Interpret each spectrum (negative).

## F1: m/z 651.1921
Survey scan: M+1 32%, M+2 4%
peaks = [(325.1304, 1000, "C16H21O7-"), (475.2514, 145), (563.1652, 27), (564.3401, 40), (565.1925, 20), (589.1921, 43, "C29H33O13- (CH2O3 lost)"), (605.4175, 26), (607.2742, 59), (633.4412, 33)]
Interpretation: Tentative composition C30H35O16-. This scan alone may not settle the call. (p = 0.76). Eluted at 2159 s. CE 35.

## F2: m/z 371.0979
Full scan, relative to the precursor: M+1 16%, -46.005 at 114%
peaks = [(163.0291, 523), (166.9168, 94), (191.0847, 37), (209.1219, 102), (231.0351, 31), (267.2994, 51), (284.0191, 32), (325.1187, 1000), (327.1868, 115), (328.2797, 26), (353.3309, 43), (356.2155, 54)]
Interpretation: Tentative composition C16H19O10-. Another ion of the same compound would help confirm this. Much of the strong signal is not assigned to this ion. Eluted at 2155 s. CE 35.

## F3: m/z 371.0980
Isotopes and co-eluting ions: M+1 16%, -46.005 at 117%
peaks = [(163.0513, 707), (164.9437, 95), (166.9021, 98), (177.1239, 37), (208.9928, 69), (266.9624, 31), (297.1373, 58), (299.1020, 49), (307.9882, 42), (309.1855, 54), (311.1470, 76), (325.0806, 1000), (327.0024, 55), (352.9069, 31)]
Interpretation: Composition C16H19O10-; not identified further. Another ion of the same compound would help confirm this. Much of the strong signal is not assigned to this ion. Eluted at 2153 s. CE 35.

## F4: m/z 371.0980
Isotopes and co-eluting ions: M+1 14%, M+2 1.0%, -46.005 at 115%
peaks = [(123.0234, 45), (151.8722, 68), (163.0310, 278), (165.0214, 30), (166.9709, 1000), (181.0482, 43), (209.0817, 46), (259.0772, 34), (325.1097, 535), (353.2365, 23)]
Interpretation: Tentative composition C16H19O10-. Another ion of the same compound would help confirm this. Much of the strong signal is not assigned to this ion. Eluted at 2164 s. CE 35.

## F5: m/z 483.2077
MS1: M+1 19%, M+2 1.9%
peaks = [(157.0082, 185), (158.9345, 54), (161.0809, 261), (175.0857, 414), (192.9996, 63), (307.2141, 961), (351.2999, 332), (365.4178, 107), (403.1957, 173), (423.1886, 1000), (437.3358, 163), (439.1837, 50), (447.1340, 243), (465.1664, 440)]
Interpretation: Tentative composition C20H35O13-. This scan alone may not settle the call. Eluted at 2154 s. CE 35.

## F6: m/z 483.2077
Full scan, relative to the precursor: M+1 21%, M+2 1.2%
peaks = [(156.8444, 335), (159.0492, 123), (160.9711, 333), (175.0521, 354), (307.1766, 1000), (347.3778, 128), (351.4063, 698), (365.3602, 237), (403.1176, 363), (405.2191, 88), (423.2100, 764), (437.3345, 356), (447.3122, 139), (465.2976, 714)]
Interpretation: Tentative composition C20H35O13-. Much of the strong signal is not assigned to this ion. Eluted at 2153 s. CE 35.

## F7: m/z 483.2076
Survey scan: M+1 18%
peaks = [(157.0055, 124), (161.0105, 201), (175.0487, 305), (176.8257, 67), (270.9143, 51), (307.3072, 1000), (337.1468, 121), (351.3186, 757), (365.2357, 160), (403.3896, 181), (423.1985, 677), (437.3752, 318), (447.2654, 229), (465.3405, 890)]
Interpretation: Tentative composition C20H35O13-. This scan alone may not settle the call. Much of the strong signal is not assigned to this ion. Eluted at 2151 s. CE 35.

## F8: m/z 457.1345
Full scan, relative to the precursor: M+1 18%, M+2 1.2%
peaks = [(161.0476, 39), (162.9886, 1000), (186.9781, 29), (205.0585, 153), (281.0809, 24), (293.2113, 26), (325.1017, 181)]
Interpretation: Ranked ion formulas (unconfirmed): C14H26N4O11P-, score 0.28. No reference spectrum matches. Eluted at 2163 s. CE 35.

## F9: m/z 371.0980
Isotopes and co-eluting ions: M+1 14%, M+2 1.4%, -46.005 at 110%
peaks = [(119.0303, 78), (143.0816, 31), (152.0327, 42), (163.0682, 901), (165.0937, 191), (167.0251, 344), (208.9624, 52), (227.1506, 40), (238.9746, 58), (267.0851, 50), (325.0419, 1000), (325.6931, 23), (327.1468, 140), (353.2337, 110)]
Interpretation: Tentative composition C16H19O10-. Another ion of the same compound would help confirm this. Much of the strong signal is not assigned to this ion. Eluted at 2157 s. CE 35.

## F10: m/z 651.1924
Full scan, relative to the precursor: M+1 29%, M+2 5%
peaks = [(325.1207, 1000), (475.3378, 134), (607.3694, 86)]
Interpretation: Tentative composition C30H35O16-. This scan alone may not settle the call. Eluted at 2161 s. CE 35.

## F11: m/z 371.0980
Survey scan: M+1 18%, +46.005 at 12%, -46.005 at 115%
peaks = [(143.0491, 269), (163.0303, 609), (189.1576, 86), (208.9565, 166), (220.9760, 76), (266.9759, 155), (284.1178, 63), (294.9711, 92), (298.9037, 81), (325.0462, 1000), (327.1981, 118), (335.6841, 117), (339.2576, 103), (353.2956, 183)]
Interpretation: Tentative composition C16H19O10-. Another ion of the same compound would help confirm this. Much of the strong signal is not assigned to this ion. Eluted at 2151 s. CE 35.

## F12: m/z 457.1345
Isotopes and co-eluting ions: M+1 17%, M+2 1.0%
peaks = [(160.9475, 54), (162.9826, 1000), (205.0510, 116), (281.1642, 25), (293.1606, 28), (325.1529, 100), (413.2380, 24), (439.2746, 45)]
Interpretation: Ranked ion formulas (unconfirmed): C14H26N4O11P-, score 0.19. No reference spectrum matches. Eluted at 2162 s. CE 35.

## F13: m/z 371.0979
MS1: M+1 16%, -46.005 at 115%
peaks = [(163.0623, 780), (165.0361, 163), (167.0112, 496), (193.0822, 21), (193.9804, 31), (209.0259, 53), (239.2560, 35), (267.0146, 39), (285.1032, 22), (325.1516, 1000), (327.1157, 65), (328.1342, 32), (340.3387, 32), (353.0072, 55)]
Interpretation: Tentative composition C16H19O10-. Another ion of the same compound would help confirm this. Much of the strong signal is not assigned to this ion. Eluted at 2159 s. CE 35.

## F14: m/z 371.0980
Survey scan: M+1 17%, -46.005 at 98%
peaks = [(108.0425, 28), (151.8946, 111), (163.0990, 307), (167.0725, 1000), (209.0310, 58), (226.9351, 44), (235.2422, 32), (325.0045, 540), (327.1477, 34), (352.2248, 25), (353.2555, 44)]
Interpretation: Tentative composition C16H19O10-. Another ion of the same compound would help confirm this. Eluted at 2162 s. CE 35.

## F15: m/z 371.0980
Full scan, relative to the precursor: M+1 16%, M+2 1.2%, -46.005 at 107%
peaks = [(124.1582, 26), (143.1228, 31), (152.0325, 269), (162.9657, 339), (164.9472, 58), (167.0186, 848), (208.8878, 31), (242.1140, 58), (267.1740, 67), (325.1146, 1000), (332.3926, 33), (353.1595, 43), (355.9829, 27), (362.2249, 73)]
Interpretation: Tentative composition C16H19O10-. Another ion of the same compound would help confirm this. Much of the strong signal is not assigned to this ion. Eluted at 2160 s. CE 35.

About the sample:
Listed for the study as a whole: Petroselinum crispum, blank sample
Instrument: LTQ-FT (Thermo Fisher Scientific)
Sample metadata: cultivar: Paramount; treatment: cultivation shelf grown; organism: Petroselinum crispum
Project: LC-MS analysis of parsley
Accession: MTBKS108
